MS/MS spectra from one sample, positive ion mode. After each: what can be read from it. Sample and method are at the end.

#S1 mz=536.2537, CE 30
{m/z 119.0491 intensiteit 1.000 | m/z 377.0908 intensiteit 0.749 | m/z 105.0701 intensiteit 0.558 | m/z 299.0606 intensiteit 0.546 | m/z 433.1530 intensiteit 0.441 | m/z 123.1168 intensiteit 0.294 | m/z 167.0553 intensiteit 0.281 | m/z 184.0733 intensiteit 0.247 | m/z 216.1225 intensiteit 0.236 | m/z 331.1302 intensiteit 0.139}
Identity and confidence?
By mass alone: 105.0701 C8H9+. Retention time: 221 s.

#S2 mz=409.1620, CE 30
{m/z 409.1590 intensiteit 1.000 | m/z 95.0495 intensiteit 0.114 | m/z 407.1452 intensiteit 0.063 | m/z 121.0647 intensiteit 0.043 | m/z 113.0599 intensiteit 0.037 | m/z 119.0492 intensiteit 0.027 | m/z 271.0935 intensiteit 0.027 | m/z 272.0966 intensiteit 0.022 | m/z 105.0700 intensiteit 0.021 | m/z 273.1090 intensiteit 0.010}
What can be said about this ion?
By mass alone: 121.0647 C8H9O+, 113.0599 C6H9O2+, 105.0700 C8H9+, 95.0495 C6H7O+. Retention time: 222 s.

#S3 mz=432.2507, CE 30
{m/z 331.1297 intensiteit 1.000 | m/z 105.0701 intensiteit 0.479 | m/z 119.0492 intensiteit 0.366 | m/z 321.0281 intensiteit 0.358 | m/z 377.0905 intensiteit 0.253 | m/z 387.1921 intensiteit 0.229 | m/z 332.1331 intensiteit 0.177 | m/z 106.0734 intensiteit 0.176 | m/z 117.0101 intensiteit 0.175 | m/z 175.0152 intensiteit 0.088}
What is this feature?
By mass alone: 105.0701 C8H9+. Retention time: 222 s.

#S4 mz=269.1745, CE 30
{m/z 119.0492 intensiteit 1.000 [C8H7O+ (loss of C7H18O3)] | m/z 195.1376 intensiteit 0.333 [C12H19O2+ (loss of C3H6O2)] | m/z 120.0525 intensiteit 0.213 | m/z 113.0598 intensiteit 0.056 [C6H9O2+ (loss of C9H16O2)] | m/z 95.0495 intensiteit 0.050 [C6H7O+ (loss of C9H18O3)] | m/z 109.1013 intensiteit 0.048 [C8H13+ (loss of C7H12O4)] | m/z 83.0496 intensiteit 0.047 [C5H7O+ (loss of C10H18O3)] | m/z 196.1408 intensiteit 0.046 | m/z 139.0751 intensiteit 0.036 | m/z 149.1323 intensiteit 0.033}
Identity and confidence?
Ion C15H25O4+, likely [M+H]+ of C15H24O4; structure open. Retention time: 222 s.

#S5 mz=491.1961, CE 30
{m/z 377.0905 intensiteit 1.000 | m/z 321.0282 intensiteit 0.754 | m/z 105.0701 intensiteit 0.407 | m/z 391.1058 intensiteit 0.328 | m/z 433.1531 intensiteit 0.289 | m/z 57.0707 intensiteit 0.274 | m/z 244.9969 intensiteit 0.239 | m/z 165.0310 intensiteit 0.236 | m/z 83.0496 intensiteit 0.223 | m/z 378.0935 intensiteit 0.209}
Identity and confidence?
By mass alone: 105.0701 C8H9+, 83.0496 C5H7O+. Retention time: 223 s.

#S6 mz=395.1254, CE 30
{m/z 119.0491 intensiteit 1.000 [C8H7O+] | m/z 123.1168 intensiteit 0.616 | m/z 123.0805 intensiteit 0.278 [C8H11O+] | m/z 74.0607 intensiteit 0.275 | m/z 377.3497 intensiteit 0.270 | m/z 115.0756 intensiteit 0.228 [C6H11O2+] | m/z 95.0858 intensiteit 0.226 [C7H11+] | m/z 99.0441 intensiteit 0.219 [C5H7O2+] | m/z 393.1297 intensiteit 0.214 | m/z 125.0961 intensiteit 0.210 [C8H13O+]}
Best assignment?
Ion C21H24KO5+, likely [M+K]+ of C21H24O5; structure open. Another ion of the same compound would help confirm this. Retention time: 224 s.

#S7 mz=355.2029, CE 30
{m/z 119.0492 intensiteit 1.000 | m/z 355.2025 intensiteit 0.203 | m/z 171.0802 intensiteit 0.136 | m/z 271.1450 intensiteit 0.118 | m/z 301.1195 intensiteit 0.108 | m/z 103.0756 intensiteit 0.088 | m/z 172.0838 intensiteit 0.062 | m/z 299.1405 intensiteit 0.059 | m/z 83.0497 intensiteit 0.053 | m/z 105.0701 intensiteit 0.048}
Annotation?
Ranked ion formulas (unconfirmed): C19H32O4P+ 0.36. By mass alone: 103.0756 C5H11O2+, 83.0497 C5H7O+. Retention time: 224 s.

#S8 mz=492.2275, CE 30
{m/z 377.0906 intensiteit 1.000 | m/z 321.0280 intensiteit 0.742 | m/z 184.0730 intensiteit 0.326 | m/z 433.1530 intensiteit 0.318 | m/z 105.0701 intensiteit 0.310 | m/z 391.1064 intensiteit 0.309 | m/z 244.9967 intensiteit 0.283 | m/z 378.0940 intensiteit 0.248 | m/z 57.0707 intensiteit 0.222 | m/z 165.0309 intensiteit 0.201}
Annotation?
By mass alone: 105.0701 C8H9+. Retention time: 225 s.

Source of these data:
Organism or sample type: Cricetulus griseus
Acquired on: Thermo Q Exactive Orbitrap
Extract: acidified chloroform/methanol (1:2)
Material: Golgi membrane from CHO cells
Run details: chromatography: Reversed phase; ACQUITY BEH C8 column (2.1 × 100 mm, 1.7 µm); Golgi membrane sample
Dataset: Analysis of short chain phosphatidylcholine (PC) on the Golgi membrane
Repository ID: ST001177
